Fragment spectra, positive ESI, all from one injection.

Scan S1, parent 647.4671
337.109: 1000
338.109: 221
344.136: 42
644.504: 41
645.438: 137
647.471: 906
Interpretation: Tentative formulas, best first: C34H67N2O7S+ (70% of fragment height). Elutes at 309 s.

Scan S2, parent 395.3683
81.066: 26
85.098: 17
93.067: 11
97.098: 29
105.067: 13
111.115: 26 (C8H15+)
119.083: 15
123.115: 15 (C9H15+)
125.130: 19 (C9H17+)
131.085: 25 (C10H11+)
133.099: 58 (C10H13+)
134.106: 11
135.116: 25 (C10H15+)
145.100: 88 (C11H13+)
146.102: 12
147.117: 61 (C11H15+)
157.100: 20 (C12H13+)
159.116: 124 (C12H15+)
160.120: 18
161.133: 31 (C12H17+)
173.131: 26 (C13H17+)
185.130: 11 (C14H17+)
187.148: 19 (C14H19+)
189.160: 11
199.146: 22 (C15H19+)
213.164: 30 (C16H21+)
215.183: 20
227.183: 17
241.197: 44
247.244: 14
255.207: 17 (C19H27+)
275.274: 31 (C20H35+)
289.285: 14 (C21H37+)
301.286: 17 (C22H37+ loss of C7H10)
329.316: 12 (C24H41+ loss of C5H6)
395.369: 1000 (C29H47+ precursor)
Interpretation: Likely formula C29H50O2 ([M+H-2H2O]+, ion C29H47+). Confidence 0.85. Elutes at 313 s.

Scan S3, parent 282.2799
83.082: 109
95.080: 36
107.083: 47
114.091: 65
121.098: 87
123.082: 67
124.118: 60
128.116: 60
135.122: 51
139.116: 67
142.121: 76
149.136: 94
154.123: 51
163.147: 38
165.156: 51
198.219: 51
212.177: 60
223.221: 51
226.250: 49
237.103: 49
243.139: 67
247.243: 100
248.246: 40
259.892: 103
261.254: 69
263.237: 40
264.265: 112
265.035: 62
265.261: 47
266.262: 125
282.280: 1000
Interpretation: Best ion formula, uncertain: C18H36NO+. Elutes at 314 s.

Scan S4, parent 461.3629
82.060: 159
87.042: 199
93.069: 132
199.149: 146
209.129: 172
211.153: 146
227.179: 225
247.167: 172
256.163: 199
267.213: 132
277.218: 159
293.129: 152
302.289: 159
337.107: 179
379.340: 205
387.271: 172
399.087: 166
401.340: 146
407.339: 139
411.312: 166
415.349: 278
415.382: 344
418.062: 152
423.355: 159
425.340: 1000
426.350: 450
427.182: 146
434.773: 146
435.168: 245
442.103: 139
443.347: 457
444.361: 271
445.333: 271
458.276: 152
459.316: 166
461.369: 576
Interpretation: Best ion formula, uncertain: C29H49O4+. Elutes at 314 s.

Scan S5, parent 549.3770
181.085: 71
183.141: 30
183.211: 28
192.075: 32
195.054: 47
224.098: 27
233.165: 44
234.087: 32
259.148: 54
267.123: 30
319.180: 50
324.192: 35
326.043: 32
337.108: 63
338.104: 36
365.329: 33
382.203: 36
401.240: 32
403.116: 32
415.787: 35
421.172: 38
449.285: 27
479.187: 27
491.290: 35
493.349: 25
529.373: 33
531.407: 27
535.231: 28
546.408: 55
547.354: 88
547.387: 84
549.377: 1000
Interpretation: Best ion formula, uncertain: C32H53O7+. This scan alone may not settle the call. Elutes at 316 s.

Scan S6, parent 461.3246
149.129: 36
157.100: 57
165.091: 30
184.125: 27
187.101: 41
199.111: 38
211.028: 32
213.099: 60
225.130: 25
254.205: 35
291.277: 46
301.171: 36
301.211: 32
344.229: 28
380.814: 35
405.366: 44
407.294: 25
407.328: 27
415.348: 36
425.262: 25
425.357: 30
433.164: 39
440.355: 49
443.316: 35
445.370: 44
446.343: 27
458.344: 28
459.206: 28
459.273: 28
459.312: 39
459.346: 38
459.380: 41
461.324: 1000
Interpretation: Best ion formula, uncertain: C28H45O5+. This scan alone may not settle the call. Elutes at 317 s.

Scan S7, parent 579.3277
171.988: 41
180.989: 370 (C4H6O6P+)
191.010: 43
216.989: 200 (C7H6O6P+)
219.009: 84
234.999: 227 (C7H8O7P+)
237.054: 155
238.060: 60
244.987: 156
245.989: 43
262.995: 1000
264.002: 61
281.007: 41
283.153: 54 (C15H23O5+)
291.063: 128
293.119: 75
319.061: 278
349.179: 70 (C16H30O6P+)
375.120: 173
376.132: 44
393.134: 105
394.147: 89
413.087: 44
449.195: 488 (C20H34O9P+)
450.197: 122
505.259: 372 (C24H42O9P+ loss of C4H10O)
505.316: 55
523.263: 128 (C24H44O10P+ loss of C4H8)
524.270: 88
525.270: 45
579.326: 447 (C28H52O10P+ precursor)
Interpretation: Best ion formula, uncertain: C28H52O10P+. Confidence 0.67. Elutes at 317 s.

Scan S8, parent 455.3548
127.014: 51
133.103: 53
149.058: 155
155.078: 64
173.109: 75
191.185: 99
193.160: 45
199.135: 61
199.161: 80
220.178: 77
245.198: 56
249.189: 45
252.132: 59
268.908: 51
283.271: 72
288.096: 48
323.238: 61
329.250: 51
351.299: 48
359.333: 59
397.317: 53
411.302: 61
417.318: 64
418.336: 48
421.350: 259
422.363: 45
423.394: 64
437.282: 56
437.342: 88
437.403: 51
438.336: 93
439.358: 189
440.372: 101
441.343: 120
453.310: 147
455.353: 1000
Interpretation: Ion formula C30H47O3+; adduct and structure open. This scan alone may not settle the call. Elutes at 318 s.

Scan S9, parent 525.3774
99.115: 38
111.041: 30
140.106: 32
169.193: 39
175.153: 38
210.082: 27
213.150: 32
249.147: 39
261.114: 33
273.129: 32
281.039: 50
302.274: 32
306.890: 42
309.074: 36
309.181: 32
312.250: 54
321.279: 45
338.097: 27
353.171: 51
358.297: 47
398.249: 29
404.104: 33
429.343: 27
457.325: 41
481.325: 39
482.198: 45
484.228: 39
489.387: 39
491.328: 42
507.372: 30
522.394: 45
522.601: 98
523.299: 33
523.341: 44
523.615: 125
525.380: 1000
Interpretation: Best ion formula, uncertain: C28H54NaO7+. This scan alone may not settle the call. Elutes at 321 s.

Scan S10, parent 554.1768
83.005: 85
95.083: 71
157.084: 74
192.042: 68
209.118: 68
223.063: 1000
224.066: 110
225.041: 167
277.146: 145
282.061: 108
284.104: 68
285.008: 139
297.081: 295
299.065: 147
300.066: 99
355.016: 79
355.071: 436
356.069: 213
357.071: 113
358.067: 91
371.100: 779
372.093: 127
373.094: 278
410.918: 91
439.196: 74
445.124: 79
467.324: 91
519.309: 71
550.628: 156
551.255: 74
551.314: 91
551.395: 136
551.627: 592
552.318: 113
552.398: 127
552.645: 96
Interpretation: Likely siloxane background ion. Confidence 0.95. Elutes at 326 s.

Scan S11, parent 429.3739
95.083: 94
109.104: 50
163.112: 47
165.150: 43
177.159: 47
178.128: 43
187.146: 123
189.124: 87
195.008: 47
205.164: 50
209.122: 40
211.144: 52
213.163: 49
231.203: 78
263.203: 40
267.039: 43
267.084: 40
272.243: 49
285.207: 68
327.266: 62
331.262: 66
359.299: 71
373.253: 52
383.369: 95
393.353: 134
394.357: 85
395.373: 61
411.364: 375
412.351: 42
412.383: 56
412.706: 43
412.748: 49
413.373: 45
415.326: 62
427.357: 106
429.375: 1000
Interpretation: Best ion formula, uncertain: C29H49O2+. Elutes at 329 s.

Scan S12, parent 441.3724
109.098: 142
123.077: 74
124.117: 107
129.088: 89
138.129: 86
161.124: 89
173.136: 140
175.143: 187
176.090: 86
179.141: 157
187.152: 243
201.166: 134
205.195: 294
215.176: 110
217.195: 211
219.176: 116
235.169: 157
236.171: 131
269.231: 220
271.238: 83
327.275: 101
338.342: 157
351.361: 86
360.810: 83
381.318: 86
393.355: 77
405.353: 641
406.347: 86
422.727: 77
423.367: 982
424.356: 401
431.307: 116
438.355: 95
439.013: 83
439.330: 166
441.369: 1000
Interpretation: Best ion formula, uncertain: C30H49O2+. Elutes at 329 s.

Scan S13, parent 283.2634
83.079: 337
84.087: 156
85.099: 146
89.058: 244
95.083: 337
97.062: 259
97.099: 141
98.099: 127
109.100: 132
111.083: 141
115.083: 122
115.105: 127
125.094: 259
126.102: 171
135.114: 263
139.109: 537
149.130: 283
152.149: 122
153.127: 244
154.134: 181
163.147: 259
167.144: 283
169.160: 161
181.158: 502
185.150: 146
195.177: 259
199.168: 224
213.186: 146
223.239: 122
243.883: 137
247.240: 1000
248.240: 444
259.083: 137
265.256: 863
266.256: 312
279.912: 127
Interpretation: Ion formula C18H35O2+; adduct and structure open. Some main peaks are unassigned, so the spectrum may be mixed. Elutes at 330 s.

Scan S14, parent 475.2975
117.072: 59
131.079: 71
185.029: 84
195.101: 426
196.104: 64
199.139: 123
209.100: 59
216.181: 59
236.131: 54
245.193: 57
251.043: 229 (C12H12O4P+)
257.160: 74
286.200: 59
303.066: 62
307.110: 564 (C16H20O4P+)
308.121: 148
319.259: 69
337.107: 133
342.257: 57
349.263: 59
361.208: 57
363.173: 1000 (C20H28O4P+)
364.172: 118
373.273: 62
382.269: 57
393.970: 74
415.343: 84
419.237: 591
420.241: 259
455.326: 96
468.092: 54
472.268: 64
472.355: 111
473.313: 143
473.370: 153
475.300: 269 (C28H44O4P+ precursor)
Interpretation: Best ion formula, uncertain: C28H44O4P+. Confidence 0.57. Elutes at 331 s.
Possible structures for C28H43O4P [M+H]+ (probability): CC(C)(C)CC(C)(C)c1ccc(OP(=O)(O)Oc2ccc(C(C)(C)CC(C)(C)C)cc2)cc1: 19%; bis(2,4-ditert-butylphenyl) hydrogen phosphate, CC(C)(C)c1ccc(OP(=O)(O)Oc2ccc(C(C)(C)C)cc2C(C)(C)C)c(C(C)(C)C)c1: 5%; none of these: 76%

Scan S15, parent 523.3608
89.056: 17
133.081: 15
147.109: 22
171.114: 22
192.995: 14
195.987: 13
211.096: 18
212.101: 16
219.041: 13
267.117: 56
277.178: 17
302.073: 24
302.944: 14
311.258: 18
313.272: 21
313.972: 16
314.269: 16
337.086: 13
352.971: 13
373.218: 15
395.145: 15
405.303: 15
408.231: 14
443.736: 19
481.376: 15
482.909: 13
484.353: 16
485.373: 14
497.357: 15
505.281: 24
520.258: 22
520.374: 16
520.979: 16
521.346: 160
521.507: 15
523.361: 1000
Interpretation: Best ion formula, uncertain: C28H52NaO7+. This scan alone may not settle the call. Elutes at 331 s.

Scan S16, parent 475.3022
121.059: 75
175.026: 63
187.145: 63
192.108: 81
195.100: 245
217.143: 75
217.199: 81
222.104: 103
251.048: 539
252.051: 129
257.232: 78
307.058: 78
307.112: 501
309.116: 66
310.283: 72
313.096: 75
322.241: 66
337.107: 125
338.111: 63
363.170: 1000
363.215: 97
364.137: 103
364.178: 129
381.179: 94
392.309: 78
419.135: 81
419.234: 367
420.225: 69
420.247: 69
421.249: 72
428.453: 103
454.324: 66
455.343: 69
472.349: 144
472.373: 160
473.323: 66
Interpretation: Best ion formula, uncertain: C28H44O4P+. This scan alone may not settle the call. Elutes at 331 s.

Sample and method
Species: Homo sapiens
Instrument: maXis
Clinical group: healthy
Material: feces
Title: DrugMetabolism
Tags: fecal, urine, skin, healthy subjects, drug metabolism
